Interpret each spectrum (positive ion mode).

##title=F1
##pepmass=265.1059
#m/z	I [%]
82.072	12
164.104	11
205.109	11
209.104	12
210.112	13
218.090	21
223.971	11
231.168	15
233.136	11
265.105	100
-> Best ion formula, uncertain: C12H18NaO5+. This ion alone may not settle the call. Retention time: 3.4 min.

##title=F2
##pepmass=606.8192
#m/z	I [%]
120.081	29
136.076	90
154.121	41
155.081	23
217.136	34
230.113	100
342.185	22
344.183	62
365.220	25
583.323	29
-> Fragments with one fitting formula: 120.081 C8H10N+. Often a marker: 120.081 (phenylalanine immonium); isomers are possible. Retention time: 3.4 min.

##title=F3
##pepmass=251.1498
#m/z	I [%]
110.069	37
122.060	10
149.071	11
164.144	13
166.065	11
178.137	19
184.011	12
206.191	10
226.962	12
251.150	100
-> Best ion formula, uncertain: C12H19N4O2+. Retention time: 4.1 min.

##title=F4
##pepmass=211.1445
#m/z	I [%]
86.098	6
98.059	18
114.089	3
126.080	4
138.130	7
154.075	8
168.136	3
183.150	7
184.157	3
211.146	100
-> Tentatively Cyclo(proline-leucine), CC(C)CC1NC(=O)C2CCCN2C1=O or a related isomer (C11H18N2O2, [M+H]+). Class: Carboxylic acids and derivatives. Retention time: 4.4 min.
Assigned peaks: 86.098 = C5H12N+ (loss of C6H7NO2) | 98.059 = C5H8NO+ (loss of C6H11NO) | 168.136 = C10H18NO+ (loss of HNCO) | 183.150 = C10H19N2O+ (loss of CO) | 211.146 = C11H19N2O2+ precursor
Ranked candidates for C11H18N2O2 [M+H]+: Cyclo(proline-leucine), CC(C)CC1NC(=O)C2CCCN2C1=O, p=0.57 | none of these, p=0.43

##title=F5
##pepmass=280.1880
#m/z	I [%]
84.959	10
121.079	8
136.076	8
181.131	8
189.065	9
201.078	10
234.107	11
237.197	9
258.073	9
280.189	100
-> The ion is C14H27NNaO3+. This ion alone may not settle the call. Retention time: 3.8 min.

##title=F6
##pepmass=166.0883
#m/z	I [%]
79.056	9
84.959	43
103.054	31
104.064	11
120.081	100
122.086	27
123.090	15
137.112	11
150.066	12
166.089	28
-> Fragments with one fitting formula: 120.081 C8H10N+. Often a marker: 120.081 (phenylalanine immonium); isomers are possible. Retention time: 3.7 min.

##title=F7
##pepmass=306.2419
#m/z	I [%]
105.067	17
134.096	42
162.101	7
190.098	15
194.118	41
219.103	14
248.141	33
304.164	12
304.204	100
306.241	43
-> The ion is C19H32NO2+. Some main peaks are unassigned, so the spectrum may be mixed. Retention time: 3.6 min.

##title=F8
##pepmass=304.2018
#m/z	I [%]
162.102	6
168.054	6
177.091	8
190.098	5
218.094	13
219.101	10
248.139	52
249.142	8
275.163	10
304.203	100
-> Ion C17H26N3O2+, likely [M+H]+ of C17H25N3O2; structure open. A better scan would help confirm this. Retention time: 3.6 min.
Assigned peaks: 162.102 = C9H12N3+ (loss of C8H14O2) | 177.091 = C11H13O2+ (loss of C6H13N3) | 190.098 = C10H12N3O+ (loss of C7H14O) | 218.094 = C11H12N3O2+ (loss of C6H14) | 248.139 = C13H18N3O2+ (loss of C4H8) | 304.203 = C17H26N3O2+ precursor

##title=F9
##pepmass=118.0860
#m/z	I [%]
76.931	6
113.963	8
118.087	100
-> The ion is C5H12NO2+. A better scan would help confirm this. Retention time: 4.9 min.

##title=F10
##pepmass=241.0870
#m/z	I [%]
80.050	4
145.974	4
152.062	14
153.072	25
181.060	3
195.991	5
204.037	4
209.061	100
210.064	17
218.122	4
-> Ion C15H13O3+, likely [M+H]+ of C15H12O3; structure open. A better scan would help confirm this. Retention time: 3.7 min.
Assigned peaks: 209.061 = C14H9O2+ (loss of CH4O)
Ranked candidates for C15H12O3 [M+H]+: Methyl 2-benzoylbenzoate, COC(=O)c1ccccc1C(=O)c1ccccc1, p=0.28 | none of these, p=0.72

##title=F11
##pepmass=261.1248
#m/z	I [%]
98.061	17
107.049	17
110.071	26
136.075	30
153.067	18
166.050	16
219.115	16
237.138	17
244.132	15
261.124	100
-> Tentatively cyclo(tyrosyl-prolyl), O=C1NC(Cc2ccc(O)cc2)C(=O)N2CCCC12 or a related isomer (C14H16N2O3, [M+H]+). A better scan would help confirm this. Retention time: 4.1 min.
Assigned peaks: 98.061 = C5H8NO+ (loss of C9H9NO2) | 107.049 = C7H7O+ (loss of C7H10N2O2) | 136.075 = C8H10NO+ (loss of C6H7NO2) | 153.067 = C7H9N2O2+ (loss of C7H8O) | 166.050 = C8H8NO3+ (loss of C6H9N) | 219.115 = C12H15N2O2+ (loss of C2H2O) | 261.124 = C14H17N2O3+ precursor
Ranked candidates for C14H16N2O3 [M+H]+: cyclo(tyrosyl-prolyl), O=C1NC(Cc2ccc(O)cc2)C(=O)N2CCCC12, p=0.52 | none of these, p=0.48

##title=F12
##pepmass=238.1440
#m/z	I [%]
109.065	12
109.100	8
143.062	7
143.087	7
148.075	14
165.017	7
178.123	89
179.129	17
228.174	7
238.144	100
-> Ion C13H20NO3+, likely [M+H]+ of C13H19NO3; structure open. Retention time: 3.4 min.
Assigned peaks: 109.065 = C7H9O+ (loss of C6H11NO2) | 109.100 = C8H13+ (loss of C5H7NO3) | 148.075 = C9H10NO+ (loss of C4H10O2) | 178.123 = C11H16NO+ (loss of C2H4O2) | 238.144 = C13H20NO3+ precursor

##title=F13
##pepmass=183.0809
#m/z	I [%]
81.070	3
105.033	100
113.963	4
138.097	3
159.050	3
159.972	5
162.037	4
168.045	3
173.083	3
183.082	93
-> Tentatively Benzophenone, O=C(c1ccccc1)c1ccccc1 (C13H10O, [M+H]+). A better scan would help confirm this. Retention time: 3.9 min.
Assigned peaks: 105.033 = C7H5O+ (loss of C6H6) | 183.082 = C13H11O+ precursor
Ranked candidates for C13H10O [M+H]+: Benzophenone, O=C(c1ccccc1)c1ccccc1, p=0.53 | none of these, p=0.47

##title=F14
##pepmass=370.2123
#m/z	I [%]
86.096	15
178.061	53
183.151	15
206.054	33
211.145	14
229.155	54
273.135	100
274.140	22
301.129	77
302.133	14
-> Best ion formula, uncertain: C21H28N3O3+. This ion alone may not settle the call. Retention time: 3.4 min.
Assigned peaks: 86.096 = C5H12N+ | 178.061 = C8H8N3O2+ (loss of C13H20O) | 206.054 = C9H8N3O3+ (loss of C12H20) | 211.145 = C11H19N2O2+ (loss of C10H9NO) | 229.155 = C11H21N2O3+ (loss of C10H7N)

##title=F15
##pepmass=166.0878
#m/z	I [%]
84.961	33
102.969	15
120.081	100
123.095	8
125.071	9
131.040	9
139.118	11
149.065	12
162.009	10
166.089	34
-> Ion C9H12NO2+, likely [M+H]+ of C9H11NO2; structure open. A better scan would help confirm this. Retention time: 4.1 min.
Assigned peaks: 120.081 = C8H10N+ (loss of CH2O2)

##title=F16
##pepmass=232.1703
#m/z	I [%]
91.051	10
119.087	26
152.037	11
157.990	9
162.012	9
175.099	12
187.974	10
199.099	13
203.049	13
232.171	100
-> Best ion formula, uncertain: C15H22NO+. A better scan would help confirm this. Retention time: 3.7 min.

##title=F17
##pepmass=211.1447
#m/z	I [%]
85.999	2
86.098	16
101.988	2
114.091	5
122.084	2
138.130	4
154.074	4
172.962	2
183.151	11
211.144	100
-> Tentatively Cyclo(proline-leucine), CC(C)CC1NC(=O)C2CCCN2C1=O or a related isomer (C11H18N2O2, [M+H]+). Retention time: 3.7 min.
Assigned peaks: 86.098 = C5H12N+ (loss of C6H7NO2) | 114.091 = C6H12NO+ (loss of C5H7NO) | 183.151 = C10H19N2O+ (loss of CO) | 211.144 = C11H19N2O2+ precursor
Ranked candidates for C11H18N2O2 [M+H]+: Cyclo(proline-leucine), CC(C)CC1NC(=O)C2CCCN2C1=O, p=0.57 | CCCCC1NC(=O)C2CCCN2C1=O, p=0.03 | none of these, p=0.40

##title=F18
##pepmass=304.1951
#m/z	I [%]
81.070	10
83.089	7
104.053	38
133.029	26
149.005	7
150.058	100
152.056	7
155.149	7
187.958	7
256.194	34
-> Likely 2-(decanoylamino)-4-methylsulfanylbutanoic acid, CCCCCCCCCC(=O)NC(CCSC)C(=O)O or a close isomer (C15H29NO3S, [M+H]+). Class: Carboxylic acids and derivatives. Retention time: 4.2 min.
Assigned peaks: 81.070 = C6H9+ | 104.053 = C4H10NS+ | 150.058 = C5H12NO2S+ (loss of C10H18O)
Ranked candidates for C15H29NO3S [M+H]+: 2-(decanoylamino)-4-methylsulfanylbutanoic acid, CCCCCCCCCC(=O)NC(CCSC)C(=O)O, p=0.43 | none of these, p=0.57

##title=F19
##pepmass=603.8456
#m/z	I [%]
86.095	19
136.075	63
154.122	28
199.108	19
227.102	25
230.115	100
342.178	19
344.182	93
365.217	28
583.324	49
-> Fragments with one fitting formula: 86.095 C5H12N+. Often a marker: 86.095 (leucine or isoleucine immonium); isomers are possible. Retention time: 3.4 min.

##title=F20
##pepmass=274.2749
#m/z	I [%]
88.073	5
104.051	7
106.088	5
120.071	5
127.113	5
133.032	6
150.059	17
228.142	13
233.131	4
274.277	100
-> Best ion formula, uncertain: C16H36NO2+. Retention time: 3.5 min.

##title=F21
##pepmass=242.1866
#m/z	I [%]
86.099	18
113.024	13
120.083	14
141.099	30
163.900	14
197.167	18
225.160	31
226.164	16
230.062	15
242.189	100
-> Losses from the precursor: NH3 to 225.160. Retention time: 4.7 min.

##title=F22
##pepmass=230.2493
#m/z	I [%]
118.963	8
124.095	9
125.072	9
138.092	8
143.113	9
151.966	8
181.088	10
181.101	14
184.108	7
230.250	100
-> Best ion formula, uncertain: C14H32NO+. A better scan would help confirm this. Retention time: 3.5 min.

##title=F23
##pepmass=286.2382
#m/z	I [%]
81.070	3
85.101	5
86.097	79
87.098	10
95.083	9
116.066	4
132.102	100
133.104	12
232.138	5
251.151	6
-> Tentatively Leu-C10:0, CCCCCCCCCC(=O)NC(CC(C)C)C(=O)O or a related isomer (C16H31NO3, [M+H]+). A better scan would help confirm this. Retention time: 4.5 min.
Assigned peaks: 85.101 = C6H13+ | 86.097 = C5H12N+ | 132.102 = C6H14NO2+ (loss of C10H18O)
Ranked candidates for C16H31NO3 [M+H]+: Leu-C10:0, CCCCCCCCCC(=O)NC(CC(C)C)C(=O)O, p=0.25 | 2-(decanoylamino)hexanoic acid, CCCCCCCCCC(=O)NC(CCCC)C(=O)O, p=0.13 | 2-(decanoylamino)-3-methylpentanoic acid, CCCCCCCCCC(=O)NC(C(=O)O)C(C)CC (in silico), p=0.04 | none of these, p=0.58

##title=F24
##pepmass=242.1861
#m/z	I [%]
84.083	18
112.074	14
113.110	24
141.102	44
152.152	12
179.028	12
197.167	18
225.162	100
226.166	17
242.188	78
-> Ion C12H24N3O2+, likely [M+H]+ of C12H23N3O2; structure open. A better scan would help confirm this. Retention time: 4.1 min.
Assigned peaks: 141.102 = C7H13N2O+ (loss of C5H11NO) | 225.162 = C12H21N2O2+ (loss of NH3) | 242.188 = C12H24N3O2+ precursor

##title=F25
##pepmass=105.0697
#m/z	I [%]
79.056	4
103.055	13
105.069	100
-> The ion is C8H9+. Retention time: 4.8 min.

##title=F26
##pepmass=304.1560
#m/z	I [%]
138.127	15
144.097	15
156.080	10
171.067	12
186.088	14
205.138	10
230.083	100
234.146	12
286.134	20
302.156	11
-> The ion is C17H22NO4+. A better scan would help confirm this. Retention time: 3.4 min.
Assigned peaks: 138.127 = C9H16N+ (loss of C8H6O4) | 156.080 = C11H10N+ (loss of C6H12O4) | 171.067 = C8H11O4+ (loss of C9H11N) | 230.083 = C13H12NO3+ (loss of C4H10O) | 234.146 = C14H20NO2+ (loss of C3H2O2)

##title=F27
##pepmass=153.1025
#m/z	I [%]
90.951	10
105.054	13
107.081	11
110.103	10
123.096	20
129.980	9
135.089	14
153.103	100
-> The ion is C8H13N2O+. A better scan would help confirm this. Retention time: 3.5 min.

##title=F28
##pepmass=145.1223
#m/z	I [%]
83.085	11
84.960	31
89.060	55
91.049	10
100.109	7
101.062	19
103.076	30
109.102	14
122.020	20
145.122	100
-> The ion is C8H17O2+. A better scan would help confirm this. Retention time: 3.5 min.

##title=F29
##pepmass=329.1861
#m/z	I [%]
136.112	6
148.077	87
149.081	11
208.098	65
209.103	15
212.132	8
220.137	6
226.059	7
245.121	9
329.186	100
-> Best ion formula, uncertain: C19H25N2O3+. Retention time: 3.6 min.
Assigned peaks: 136.112 = C9H14N+ (loss of C10H11NO3) | 148.077 = C9H10NO+ (loss of C10H15NO2) | 208.098 = C11H14NO3+ (loss of C8H11N) | 329.186 = C19H25N2O3+ precursor

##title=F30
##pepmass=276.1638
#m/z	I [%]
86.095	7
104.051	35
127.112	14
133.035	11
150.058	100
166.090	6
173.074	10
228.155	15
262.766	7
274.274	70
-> [M+H]+ of C13H25NO3S, probably Met-C8:0, CCCCCCCC(=O)NC(CCSC)C(=O)O. Class: Carboxylic acids and derivatives. Retention time: 3.5 min.
Assigned peaks: 86.095 = C5H12N+ (loss of C8H14O3S) | 104.051 = C7H6N+ (loss of C6H20O3S) | 127.112 = C8H15O+ (*C(=O)CCCCCCC) | 150.058 = C5H12NO2S+ (*NC(CCSC)C(=O)O) | 166.090 = C6H16NO2S+ (loss of C7H10O)
Ranked candidates for C13H25NO3S [M+H]+: Met-C8:0, CCCCCCCC(=O)NC(CCSC)C(=O)O, p=0.74 | none of these, p=0.26

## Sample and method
Organism listed for the study: Escherichia coli
Mass spectrometer: maXis 4G
Medium: tryptic soy broth
Extract: solid-phase extraction, methanol eluate
Material: culture supernatant
Title: AMG Bloom Attack
Keywords: bacteria, cultures, bloom
MassIVE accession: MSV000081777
